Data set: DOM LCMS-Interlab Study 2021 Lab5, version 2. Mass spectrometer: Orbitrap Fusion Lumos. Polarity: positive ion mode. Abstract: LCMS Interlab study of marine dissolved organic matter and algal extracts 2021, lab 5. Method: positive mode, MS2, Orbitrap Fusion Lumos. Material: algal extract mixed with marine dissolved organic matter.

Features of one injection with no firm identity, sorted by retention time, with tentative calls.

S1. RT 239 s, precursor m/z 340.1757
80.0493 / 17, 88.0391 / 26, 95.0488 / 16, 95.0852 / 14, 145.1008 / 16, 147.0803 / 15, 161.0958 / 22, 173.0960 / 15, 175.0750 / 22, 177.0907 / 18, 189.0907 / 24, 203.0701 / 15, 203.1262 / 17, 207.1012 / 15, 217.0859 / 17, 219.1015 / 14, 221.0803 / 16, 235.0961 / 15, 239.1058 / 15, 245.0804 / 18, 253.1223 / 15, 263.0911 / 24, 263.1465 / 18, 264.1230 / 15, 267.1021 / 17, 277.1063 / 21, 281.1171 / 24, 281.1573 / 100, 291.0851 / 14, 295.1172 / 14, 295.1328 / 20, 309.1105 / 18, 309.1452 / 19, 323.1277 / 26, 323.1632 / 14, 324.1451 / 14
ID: Ion C17H26NO6+, likely [M+H]+ of C17H25NO6; structure open. Class: Carboxylic acids and derivatives. A better scan would help confirm this. (p = 0.84).
Annotated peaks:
- 80.0493 C5H6N+
- 88.0391 C3H6NO2+
- 95.0488 C6H7O+
- 95.0852 C7H11+
- 145.1008 C11H13+ (C6H13NO6 lost)
- 147.0803 C10H11O+ (C7H15NO5 lost)
- 161.0958 C11H13O+ (C6H13NO5 lost)
- 173.0960 C12H13O+ (C5H13NO5 lost)
- 175.0750 C11H11O2+ (C6H15NO4 lost)
- 177.0907 C11H13O2+ (C6H13NO4 lost)
- 189.0907 C12H13O2+ (C5H13NO4 lost)
- 207.1012 C12H15O3+ (C5H11NO3 lost)
- 219.1015 C13H15O3+ (C4H11NO3 lost)
- 221.0803 C12H13O4+ (C5H13NO2 lost)
- 235.0961 C13H15O4+ (C4H11NO2 lost)
- 239.1058 C16H15O2+ (CH11NO4 lost)
- 245.0804 C14H13O4+ (C3H13NO2 lost)
- 263.0911 C14H15O5+ (C3H11NO lost)
- 264.1230 C14H18NO4+ (C3H8O2 lost)
- 277.1063 C15H17O5+ (C2H9NO lost)
- 295.1172 C15H19O6+ (C2H7N lost)

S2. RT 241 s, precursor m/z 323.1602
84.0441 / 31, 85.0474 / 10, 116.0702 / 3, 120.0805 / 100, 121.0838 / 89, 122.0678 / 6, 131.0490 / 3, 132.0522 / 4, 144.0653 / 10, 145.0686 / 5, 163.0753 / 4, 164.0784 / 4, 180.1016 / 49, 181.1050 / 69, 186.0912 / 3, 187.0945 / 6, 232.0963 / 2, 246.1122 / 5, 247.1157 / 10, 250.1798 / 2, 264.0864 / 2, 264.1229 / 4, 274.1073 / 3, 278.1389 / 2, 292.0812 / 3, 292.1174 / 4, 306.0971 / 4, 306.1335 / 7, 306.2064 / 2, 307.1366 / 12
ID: Ion C16H23N2O5+, likely [M+H]+ of C16H22N2O5; structure open. Much of the strong signal is not assigned to this ion.

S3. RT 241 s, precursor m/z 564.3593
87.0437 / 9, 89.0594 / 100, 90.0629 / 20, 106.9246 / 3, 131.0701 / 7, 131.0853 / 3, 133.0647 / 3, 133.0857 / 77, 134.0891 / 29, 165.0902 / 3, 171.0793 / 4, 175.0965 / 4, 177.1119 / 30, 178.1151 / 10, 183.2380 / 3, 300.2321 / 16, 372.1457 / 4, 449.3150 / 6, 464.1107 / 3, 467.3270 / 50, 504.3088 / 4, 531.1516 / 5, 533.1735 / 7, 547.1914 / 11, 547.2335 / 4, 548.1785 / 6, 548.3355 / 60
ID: Likely dodecaethylene glycol, OCCOCCOCCOCCOCCOCCOCCOCCOCCOCCOCCOCCO (C24H50O13, [M+NH4]+). Class: Organooxygen compounds. (p = 0.79).
Possible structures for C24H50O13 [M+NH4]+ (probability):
- 0.79 dodecaethylene glycol, OCCOCCOCCOCCOCCOCCOCCOCCOCCOCCOCCOCCO
- 0.04 COC(COCCOCCOCCOCCOCCOCCOCCOCCOCCOCCO)OC
- 0.04 OCCOCCOCCOCCOCCOCCCCOCCOCCOCCOCCOCCOO
- 0.13 other
Annotated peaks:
- 87.0437 C4H7O2+
- 89.0594 C4H9O2+
- 131.0701 C6H11O3+
- 133.0857 C6H13O3+
- 171.0793 C12H11O+
- 175.0965 C8H15O4+
- 177.1119 C8H17O4+
- 300.2321 C20H30NO+

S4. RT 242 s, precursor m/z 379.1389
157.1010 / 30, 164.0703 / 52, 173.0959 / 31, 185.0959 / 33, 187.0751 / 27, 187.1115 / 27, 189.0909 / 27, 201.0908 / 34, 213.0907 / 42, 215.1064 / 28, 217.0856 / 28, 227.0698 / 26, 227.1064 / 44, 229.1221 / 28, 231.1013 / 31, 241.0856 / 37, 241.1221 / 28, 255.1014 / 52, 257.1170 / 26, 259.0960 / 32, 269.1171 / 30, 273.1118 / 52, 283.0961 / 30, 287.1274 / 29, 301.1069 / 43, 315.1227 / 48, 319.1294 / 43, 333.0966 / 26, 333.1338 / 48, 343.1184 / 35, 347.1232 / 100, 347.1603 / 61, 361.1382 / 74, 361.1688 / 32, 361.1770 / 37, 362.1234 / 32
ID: Ion C19H23O8+, likely [M+H]+ of C19H22O8; structure open. (p = 0.85).
Annotated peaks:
- 157.1010 C12H13+
- 173.0959 C12H13O+
- 185.0959 C13H13O+ (C6H10O7 lost)
- 187.0751 C12H11O2+ (C7H12O6 lost)
- 187.1115 C13H15O+ (C6H8O7 lost)
- 189.0909 C12H13O2+ (C7H10O6 lost)
- 201.0908 C13H13O2+ (C6H10O6 lost)
- 213.0907 C14H13O2+ (C5H10O6 lost)
- 215.1064 C14H15O2+ (C5H8O6 lost)
- 217.0856 C13H13O3+ (C6H10O5 lost)
- 227.0698 C14H11O3+ (C5H12O5 lost)
- 227.1064 C15H15O2+ (C4H8O6 lost)
- 229.1221 C15H17O2+ (C4H6O6 lost)
- 231.1013 C14H15O3+ (C5H8O5 lost)
- 241.0856 C15H13O3+ (C4H10O5 lost)
- 241.1221 C16H17O2+ (C3H6O6 lost)
- 255.1014 C16H15O3+ (C3H8O5 lost)
- 257.1170 C16H17O3+ (C3H6O5 lost)
- 259.0960 C15H15O4+ (C4H8O4 lost)
- 269.1171 C17H17O3+ (C2H6O5 lost)
- 273.1118 C16H17O4+ (C3H6O4 lost)
- 283.0961 C17H15O4+ (C2H8O4 lost)
- 287.1274 C17H19O4+ (C2H4O4 lost)
- 301.1069 C17H17O5+ (C2H6O3 lost)
- 315.1227 C18H19O5+ (CH2O2 + H2O lost)
- 333.0966 C17H17O7+ (C2H6O lost)

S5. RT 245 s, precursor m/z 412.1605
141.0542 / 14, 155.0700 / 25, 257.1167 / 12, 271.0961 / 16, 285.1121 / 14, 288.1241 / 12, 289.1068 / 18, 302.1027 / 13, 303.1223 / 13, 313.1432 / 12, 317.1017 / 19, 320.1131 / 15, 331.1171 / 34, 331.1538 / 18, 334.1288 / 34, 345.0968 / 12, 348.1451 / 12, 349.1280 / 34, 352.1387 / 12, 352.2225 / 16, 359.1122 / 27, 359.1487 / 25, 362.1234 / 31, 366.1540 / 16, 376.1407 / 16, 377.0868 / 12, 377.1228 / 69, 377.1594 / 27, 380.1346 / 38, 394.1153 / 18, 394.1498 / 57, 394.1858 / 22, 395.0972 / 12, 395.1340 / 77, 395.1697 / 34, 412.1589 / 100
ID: Tentative composition C19H26NO9+. (p = 0.76).
Annotated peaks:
- 141.0542 C7H9O3+
- 155.0700 C8H11O3+
- 257.1167 C16H17O3+ (C3H9NO6 lost)
- 271.0961 C16H15O4+ (C3H11NO5 lost)
- 285.1121 C17H17O4+ (C2H9NO5 lost)
- 289.1068 C16H17O5+ (C3H9NO4 lost)
- 303.1223 C17H19O5+ (C2H7NO4 lost)
- 317.1017 C17H17O6+ (C2H9NO3 lost)
- 320.1131 C16H18NO6+ (C3H8O3 lost)
- 331.1171 C18H19O6+ (CH7NO3 lost)
- 345.0968 C18H17O7+ (CH9NO2 lost)
- 349.1280 C18H21O7+ (CH5NO2 lost)
- 352.1387 C17H22NO7+ (C2H4O2 lost)
- 359.1122 C19H19O7+ (2 H2O + NH3 lost)
- 362.1234 C18H20NO7+ (CH6O2 lost)
- 366.1540 C18H24NO7+ (CH2O2 lost)
- 377.1228 C19H21O8+ (H2O + NH3 lost)
- 394.1498 C19H24NO8+ (H2O lost)
- 412.1589 C19H26NO9+ precursor

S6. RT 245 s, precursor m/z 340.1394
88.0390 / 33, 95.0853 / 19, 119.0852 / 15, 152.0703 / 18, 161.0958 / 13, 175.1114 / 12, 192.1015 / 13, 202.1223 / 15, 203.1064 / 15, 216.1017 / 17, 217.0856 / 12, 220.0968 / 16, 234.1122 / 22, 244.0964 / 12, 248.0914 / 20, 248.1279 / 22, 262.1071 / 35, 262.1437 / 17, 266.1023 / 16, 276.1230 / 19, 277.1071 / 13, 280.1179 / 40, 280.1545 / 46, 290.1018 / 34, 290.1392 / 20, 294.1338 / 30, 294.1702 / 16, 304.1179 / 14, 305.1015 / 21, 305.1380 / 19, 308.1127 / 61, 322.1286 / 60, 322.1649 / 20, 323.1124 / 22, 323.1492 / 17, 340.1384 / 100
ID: Ion C16H22NO7+, likely [M+H]+ of C16H21NO7; structure open. (p = 0.71).
Annotated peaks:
- 88.0390 C3H6NO2+
- 95.0853 C7H11+
- 119.0852 C9H11+
- 152.0703 C8H10NO2+ (C8H12O5 lost)
- 161.0958 C11H13O+ (C5H9NO6 lost)
- 175.1114 C12H15O+ (C4H7NO6 lost)
- 192.1015 C11H14NO2+ (C5H8O5 lost)
- 202.1223 C13H16NO+ (C3H6O6 lost)
- 203.1064 C13H15O2+ (C3H7NO5 lost)
- 216.1017 C13H14NO2+ (C3H8O5 lost)
- 217.0856 C13H13O3+ (C3H9NO4 lost)
- 220.0968 C12H14NO3+ (C4H8O4 lost)
- 234.1122 C13H16NO3+ (C3H6O4 lost)
- 244.0964 C14H14NO3+ (C2H8O4 lost)
- 248.0914 C13H14NO4+ (C3H8O3 lost)
- 248.1279 C14H18NO3+ (C2H4O4 lost)
- 262.1071 C14H16NO4+ (C2H6O3 lost)
- 262.1437 C15H20NO3+ (CH2O4 lost)
- 266.1023 C13H16NO5+ (C3H6O2 lost)
- 276.1230 C15H18NO4+ (CH2O2 + H2O lost)
- 277.1071 C15H17O5+ (CH5NO2 lost)
- 280.1179 C14H18NO5+ (C2H4O2 lost)
- 290.1018 C15H16NO5+ (CH6O2 lost)
- 294.1338 C15H20NO5+ (CH2O2 lost)
- 304.1179 C16H18NO5+ (2 H2O lost)
- 305.1015 C16H17O6+ (H2O + NH3 lost)
- 308.1127 C15H18NO6+ (CH4O lost)
- 322.1286 C16H20NO6+ (H2O lost)
- 323.1124 C16H19O7+ (NH3 lost)
- 340.1384 C16H22NO7+ precursor

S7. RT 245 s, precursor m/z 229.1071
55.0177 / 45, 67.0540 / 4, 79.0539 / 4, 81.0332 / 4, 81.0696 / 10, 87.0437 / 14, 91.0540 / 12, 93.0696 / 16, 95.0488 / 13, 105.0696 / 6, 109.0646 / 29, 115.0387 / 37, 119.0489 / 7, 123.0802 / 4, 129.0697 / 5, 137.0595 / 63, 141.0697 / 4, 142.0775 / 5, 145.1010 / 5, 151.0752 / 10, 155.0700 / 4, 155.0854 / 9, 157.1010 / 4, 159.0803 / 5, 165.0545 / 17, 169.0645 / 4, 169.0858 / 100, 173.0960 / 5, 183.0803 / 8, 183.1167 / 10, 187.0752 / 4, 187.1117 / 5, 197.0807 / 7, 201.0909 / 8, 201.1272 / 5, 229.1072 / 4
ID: Ion C11H17O5+, likely [M+H]+ of C11H16O5; structure open. (p = 0.87).
Annotated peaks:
- 55.0177 C3H3O+ (C8H14O4 lost)
- 67.0540 C5H7+ (C6H10O5 lost)
- 79.0539 C6H7+ (C5H10O5 lost)
- 81.0696 C6H9+ (C5H8O5 lost)
- 87.0437 C4H7O2+ (C7H10O3 lost)
- 91.0540 C7H7+ (C4H10O5 lost)
- 93.0696 C7H9+ (C4H8O5 lost)
- 95.0488 C6H7O+ (C5H10O4 lost)
- 105.0696 C8H9+ (C3H8O5 lost)
- 109.0646 C7H9O+ (C4H8O4 lost)
- 115.0387 C5H7O3+ (C6H10O2 lost)
- 119.0489 C8H7O+ (C3H10O4 lost)
- 123.0802 C8H11O+ (C3H6O4 lost)
- 129.0697 C10H9+ (CH8O5 lost)
- 137.0595 C8H9O2+ (C3H8O3 lost)
- 151.0752 C9H11O2+ (C2H6O3 lost)
- 155.0700 C8H11O3+ (C3H6O2 lost)
- 165.0545 C9H9O3+ (C2H8O2 lost)
- 169.0858 C9H13O3+ (C2H4O2 lost)
- 197.0807 C10H13O4+ (CH4O lost)
- 229.1072 C11H17O5+ precursor

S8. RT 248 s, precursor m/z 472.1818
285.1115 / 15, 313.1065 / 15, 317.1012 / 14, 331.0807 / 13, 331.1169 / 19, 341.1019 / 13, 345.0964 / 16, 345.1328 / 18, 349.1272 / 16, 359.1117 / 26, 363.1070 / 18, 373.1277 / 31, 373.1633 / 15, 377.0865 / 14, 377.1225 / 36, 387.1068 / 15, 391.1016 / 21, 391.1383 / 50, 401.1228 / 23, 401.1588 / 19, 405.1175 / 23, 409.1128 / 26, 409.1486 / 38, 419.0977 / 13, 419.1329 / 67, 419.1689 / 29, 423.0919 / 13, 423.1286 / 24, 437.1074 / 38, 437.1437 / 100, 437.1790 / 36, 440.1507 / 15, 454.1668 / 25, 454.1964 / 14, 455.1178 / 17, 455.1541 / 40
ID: Tentative formulas, best first: C21H30NO11+, score 0.87. Assuming C21H30NO11+: assigned ions: 455.1541 C21H27O11+, 437.1437 C21H25O10+, 423.1286 C20H23O10+, 419.1329 C21H23O9+, 409.1486 C20H25O9+, 409.1128 C19H21O10+, 405.1175 C20H21O9+, 401.1228 C21H21O8+, 391.1383 C20H23O8+, 391.1016 C19H19O9+, 387.1068 C20H19O8+, 377.1225 C19H21O8+, 377.0865 C18H17O9+, 373.1277 C20H21O7+, 363.1070 C18H19O8+, 359.1117 C19H19O7+, 349.1272 C18H21O7+, 345.1328 C19H21O6+, 345.0964 C18H17O7+, 341.1019 C19H17O6+, 331.1169 C18H19O6+, 313.1065 C18H17O5+. Precursor loses NH3 to 455.1541, H2O + NH3 to 437.1437.

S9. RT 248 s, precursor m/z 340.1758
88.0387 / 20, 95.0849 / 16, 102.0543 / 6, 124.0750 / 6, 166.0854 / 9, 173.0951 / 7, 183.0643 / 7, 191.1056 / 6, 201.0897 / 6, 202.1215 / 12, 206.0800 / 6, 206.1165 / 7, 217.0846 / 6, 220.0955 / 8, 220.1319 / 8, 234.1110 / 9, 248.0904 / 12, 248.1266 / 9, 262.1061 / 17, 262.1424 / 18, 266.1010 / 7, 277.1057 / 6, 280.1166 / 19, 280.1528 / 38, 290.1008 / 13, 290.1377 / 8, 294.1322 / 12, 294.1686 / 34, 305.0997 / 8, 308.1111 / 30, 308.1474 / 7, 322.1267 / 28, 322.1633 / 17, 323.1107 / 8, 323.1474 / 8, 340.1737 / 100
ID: Ion C17H26NO6+, likely [M+H]+ of C17H25NO6; structure open. Class: Carboxylic acids and derivatives. A better scan would help confirm this. (p = 0.84).
Annotated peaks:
- 88.0387 C3H6NO2+
- 95.0849 C7H11+
- 102.0543 C4H8NO2+
- 124.0750 C7H10NO+
- 166.0854 C9H12NO2+ (C8H14O4 lost)
- 173.0951 C12H13O+ (C5H13NO5 lost)
- 183.0643 C9H11O4+ (C8H15NO2 lost)
- 191.1056 C12H15O2+ (C5H11NO4 lost)
- 202.1215 C13H16NO+ (C4H10O5 lost)
- 206.0800 C11H12NO3+ (C6H14O3 lost)
- 206.1165 C12H16NO2+ (C5H10O4 lost)
- 220.0955 C12H14NO3+ (C5H12O3 lost)
- 220.1319 C13H18NO2+ (C4H8O4 lost)
- 234.1110 C13H16NO3+ (C4H10O3 lost)
- 248.1266 C14H18NO3+ (C3H8O3 lost)
- 262.1061 C14H16NO4+ (C3H10O2 lost)
- 262.1424 C15H20NO3+ (C2H6O3 lost)
- 266.1010 C13H16NO5+ (C4H10O lost)
- 277.1057 C15H17O5+ (C2H9NO lost)
- 280.1166 C14H18NO5+ (C3H8O lost)
- 280.1528 C15H22NO4+ (C2H4O2 lost)
- 290.1377 C16H20NO4+ (CH6O2 lost)
- 294.1322 C15H20NO5+ (C2H6O lost)
- 294.1686 C16H24NO4+ (CH2O2 lost)
- 322.1633 C17H24NO5+ (H2O lost)
- 323.1474 C17H23O6+ (NH3 lost)
- 340.1737 C17H26NO6+ precursor

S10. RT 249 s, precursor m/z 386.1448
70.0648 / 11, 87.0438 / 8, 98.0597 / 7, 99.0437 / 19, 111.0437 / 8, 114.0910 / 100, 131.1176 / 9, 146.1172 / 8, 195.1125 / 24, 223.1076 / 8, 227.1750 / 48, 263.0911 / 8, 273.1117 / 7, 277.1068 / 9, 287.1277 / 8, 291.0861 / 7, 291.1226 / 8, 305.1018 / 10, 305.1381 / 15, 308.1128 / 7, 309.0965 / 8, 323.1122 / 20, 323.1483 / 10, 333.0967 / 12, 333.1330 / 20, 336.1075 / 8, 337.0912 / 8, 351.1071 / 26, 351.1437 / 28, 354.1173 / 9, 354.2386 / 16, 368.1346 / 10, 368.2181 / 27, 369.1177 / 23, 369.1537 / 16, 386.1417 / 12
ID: Tentative composition C17H29BrN3O2+. (p = 0.53).
Annotated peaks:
- 70.0648 C4H8N+
- 87.0438 C4H7O2+
- 98.0597 C5H8NO+
- 99.0437 C5H7O2+
- 111.0437 C6H7O2+
- 114.0910 C6H12NO+
- 131.1176 C6H15N2O+
- 146.1172 C7H16NO2+
- 195.1125 C10H15N2O2+ (C7H14BrN lost)
- 227.1750 C12H23N2O2+ (C5H6BrN lost)
- 354.1173 C16H25BrN3O+ (CH4O lost)
- 386.1417 C17H29BrN3O2+ precursor

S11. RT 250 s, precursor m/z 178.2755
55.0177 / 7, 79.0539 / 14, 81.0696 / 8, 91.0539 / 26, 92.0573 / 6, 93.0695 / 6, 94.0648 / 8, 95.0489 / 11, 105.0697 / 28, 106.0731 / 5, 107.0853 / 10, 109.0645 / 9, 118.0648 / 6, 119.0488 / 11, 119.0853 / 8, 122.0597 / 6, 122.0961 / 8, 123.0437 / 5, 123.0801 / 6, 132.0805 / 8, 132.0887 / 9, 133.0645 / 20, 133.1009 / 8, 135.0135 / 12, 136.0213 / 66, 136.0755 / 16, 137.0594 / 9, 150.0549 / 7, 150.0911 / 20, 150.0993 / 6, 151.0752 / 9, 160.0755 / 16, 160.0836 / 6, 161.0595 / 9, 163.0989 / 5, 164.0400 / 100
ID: Unknown.

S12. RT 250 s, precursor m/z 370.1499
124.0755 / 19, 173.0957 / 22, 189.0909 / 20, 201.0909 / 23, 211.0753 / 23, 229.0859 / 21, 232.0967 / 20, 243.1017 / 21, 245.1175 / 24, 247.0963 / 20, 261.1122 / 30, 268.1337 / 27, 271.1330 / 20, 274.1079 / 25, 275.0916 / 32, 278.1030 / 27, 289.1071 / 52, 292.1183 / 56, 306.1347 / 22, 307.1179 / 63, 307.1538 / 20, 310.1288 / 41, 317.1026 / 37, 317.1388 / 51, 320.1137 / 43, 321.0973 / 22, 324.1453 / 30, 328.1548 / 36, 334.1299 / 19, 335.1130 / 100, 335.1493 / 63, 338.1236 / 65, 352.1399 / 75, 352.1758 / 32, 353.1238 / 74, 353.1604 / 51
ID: Ion formula C17H24NO8+; adduct and structure open.

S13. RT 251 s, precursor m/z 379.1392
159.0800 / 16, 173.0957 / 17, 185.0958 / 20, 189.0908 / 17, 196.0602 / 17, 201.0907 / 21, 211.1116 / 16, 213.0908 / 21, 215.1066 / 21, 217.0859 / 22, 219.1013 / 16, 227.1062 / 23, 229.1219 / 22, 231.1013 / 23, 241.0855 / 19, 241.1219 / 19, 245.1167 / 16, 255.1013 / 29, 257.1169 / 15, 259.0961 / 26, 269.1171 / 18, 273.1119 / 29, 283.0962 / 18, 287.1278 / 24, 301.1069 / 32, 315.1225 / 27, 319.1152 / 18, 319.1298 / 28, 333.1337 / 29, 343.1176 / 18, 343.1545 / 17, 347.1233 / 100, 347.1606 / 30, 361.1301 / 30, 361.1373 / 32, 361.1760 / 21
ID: Precursor loses 2 H2O to 343.1176, CH2O2 to 333.1337, CH2O2 + H2O to 315.1225, C6H10O5 to 217.0859.

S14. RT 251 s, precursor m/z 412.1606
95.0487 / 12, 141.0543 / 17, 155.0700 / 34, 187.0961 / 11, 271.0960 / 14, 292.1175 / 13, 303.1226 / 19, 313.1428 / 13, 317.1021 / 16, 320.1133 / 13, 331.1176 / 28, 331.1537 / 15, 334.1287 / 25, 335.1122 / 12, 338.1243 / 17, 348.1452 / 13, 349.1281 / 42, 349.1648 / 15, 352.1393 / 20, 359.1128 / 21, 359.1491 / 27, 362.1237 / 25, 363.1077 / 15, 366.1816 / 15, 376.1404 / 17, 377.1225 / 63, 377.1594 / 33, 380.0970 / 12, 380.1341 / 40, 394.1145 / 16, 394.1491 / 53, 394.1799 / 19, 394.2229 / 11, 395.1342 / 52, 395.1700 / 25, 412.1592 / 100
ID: Tentative composition C19H26NO9+. (p = 0.76).
Annotated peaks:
- 95.0487 C6H7O+
- 141.0543 C7H9O3+
- 155.0700 C8H11O3+
- 187.0961 C9H15O4+
- 271.0960 C16H15O4+ (C3H11NO5 lost)
- 292.1175 C15H18NO5+ (C4H8O4 lost)
- 303.1226 C17H19O5+ (C2H7NO4 lost)
- 317.1021 C17H17O6+ (C2H9NO3 lost)
- 331.1176 C18H19O6+ (CH7NO3 lost)
- 334.1287 C17H20NO6+ (C2H6O3 lost)
- 335.1122 C17H19O7+ (C2H7NO2 lost)
- 349.1281 C18H21O7+ (CH5NO2 lost)
- 352.1393 C17H22NO7+ (C2H4O2 lost)
- 377.1225 C19H21O8+ (H2O + NH3 lost)
- 380.1341 C18H22NO8+ (CH4O lost)
- 394.1491 C19H24NO8+ (H2O lost)
- 412.1592 C19H26NO9+ precursor

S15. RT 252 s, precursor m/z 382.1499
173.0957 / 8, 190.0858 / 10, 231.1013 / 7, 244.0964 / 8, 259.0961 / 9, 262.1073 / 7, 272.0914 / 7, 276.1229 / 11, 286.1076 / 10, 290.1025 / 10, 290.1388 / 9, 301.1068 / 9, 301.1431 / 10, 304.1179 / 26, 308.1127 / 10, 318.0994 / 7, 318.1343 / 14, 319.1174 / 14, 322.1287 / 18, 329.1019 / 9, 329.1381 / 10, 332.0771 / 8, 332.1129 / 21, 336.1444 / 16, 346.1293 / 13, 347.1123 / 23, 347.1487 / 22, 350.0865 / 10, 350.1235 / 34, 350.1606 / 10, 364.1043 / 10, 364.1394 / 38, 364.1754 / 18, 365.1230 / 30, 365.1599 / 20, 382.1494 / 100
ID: Ion formula C18H24NO8+; adduct and structure open. (p = 0.97).
Annotated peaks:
- 173.0957 C12H13O+
- 190.0858 C11H12NO2+ (C7H12O6 lost)
- 231.1013 C14H15O3+ (C4H9NO5 lost)
- 244.0964 C14H14NO3+ (C4H10O5 lost)
- 259.0961 C15H15O4+ (C3H9NO4 lost)
- 262.1073 C14H16NO4+ (C4H8O4 lost)
- 272.0914 C15H14NO4+ (C3H10O4 lost)
- 276.1229 C15H18NO4+ (C3H6O4 lost)
- 286.1076 C16H16NO4+ (C2H8O4 lost)
- 290.1025 C15H16NO5+ (C3H8O3 lost)
- 290.1388 C16H20NO4+ (C2H4O4 lost)
- 301.1068 C17H17O5+ (CH7NO3 lost)
- 304.1179 C16H18NO5+ (C2H6O3 lost)
- 308.1127 C15H18NO6+ (C3H6O2 lost)
- 319.1174 C17H19O6+ (CH5NO2 lost)
- 322.1287 C16H20NO6+ (C2H4O2 lost)
- 329.1019 C18H17O6+ (2 H2O + NH3 lost)
- 332.1129 C17H18NO6+ (CH6O2 lost)
- 347.1123 C18H19O7+ (H2O + NH3 lost)
- 350.1235 C17H20NO7+ (CH4O lost)
- 365.1230 C18H21O8+ (NH3 lost)
- 382.1494 C18H24NO8+ precursor

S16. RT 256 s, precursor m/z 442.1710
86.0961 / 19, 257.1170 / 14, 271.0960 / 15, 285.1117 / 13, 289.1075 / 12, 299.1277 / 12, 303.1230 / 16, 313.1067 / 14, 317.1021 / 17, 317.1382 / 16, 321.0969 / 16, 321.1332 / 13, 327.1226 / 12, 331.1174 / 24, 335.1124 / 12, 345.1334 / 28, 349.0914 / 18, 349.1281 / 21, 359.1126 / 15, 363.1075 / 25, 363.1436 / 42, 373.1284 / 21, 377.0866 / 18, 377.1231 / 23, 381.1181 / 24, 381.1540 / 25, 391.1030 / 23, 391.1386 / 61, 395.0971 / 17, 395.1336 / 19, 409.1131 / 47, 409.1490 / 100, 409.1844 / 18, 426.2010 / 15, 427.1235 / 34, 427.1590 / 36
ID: Tentative composition C20H28NO10+. (p = 0.51).
Annotated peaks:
- 257.1170 C16H17O3+ (C4H11NO7 lost)
- 285.1117 C17H17O4+ (C3H11NO6 lost)
- 299.1277 C18H19O4+ (C2H9NO6 lost)
- 303.1230 C17H19O5+ (C3H9NO5 lost)
- 313.1067 C18H17O5+ (C2H11NO5 lost)
- 317.1021 C17H17O6+ (C3H11NO4 lost)
- 317.1382 C18H21O5+ (C2H7NO5 lost)
- 321.0969 C16H17O7+ (C4H11NO3 lost)
- 321.1332 C17H21O6+ (C3H7NO4 lost)
- 327.1226 C19H19O5+ (CH9NO5 lost)
- 331.1174 C18H19O6+ (C2H9NO4 lost)
- 335.1124 C17H19O7+ (C3H9NO3 lost)
- 345.1334 C19H21O6+ (CH7NO4 lost)
- 349.0914 C17H17O8+ (C3H11NO2 lost)
- 349.1281 C18H21O7+ (C2H7NO3 lost)
- 359.1126 C19H19O7+ (CH9NO3 lost)
- 363.1075 C18H19O8+ (C2H9NO2 lost)
- 363.1436 C19H23O7+ (CH5NO3 lost)
- 377.1231 C19H21O8+ (CH7NO2 lost)
- 381.1181 C18H21O9+ (C2H7NO lost)
- 381.1540 C19H25O8+ (CH3NO2 lost)
- 395.1336 C19H23O9+ (CH5NO lost)
